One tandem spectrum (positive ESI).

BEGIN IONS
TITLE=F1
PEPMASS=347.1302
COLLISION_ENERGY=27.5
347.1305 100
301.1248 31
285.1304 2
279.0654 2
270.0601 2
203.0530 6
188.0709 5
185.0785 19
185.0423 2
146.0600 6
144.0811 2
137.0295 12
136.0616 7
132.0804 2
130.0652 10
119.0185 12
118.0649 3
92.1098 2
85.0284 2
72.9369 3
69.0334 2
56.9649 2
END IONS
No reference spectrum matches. No confident formula. Losses from the precursor: CH2O2 to 301.1248. By mass alone: 144.0811 C10H10N+, 136.0616 C5H6N5+, 132.0804 C9H10N+, 130.0652 C9H8N+, 118.0649 C8H8N+, 85.0284 C4H5O2+, 69.0334 C4H5O+. Often a marker: 136.0616 (protonated adenine), 130.0652 (indole methylene); isomers are possible.

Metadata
Study organism: Triticum aestivum
Instrument: Q Exactive
Project: Reference metabolome of Triticum aestivum, several tissues, redundant spectra removed
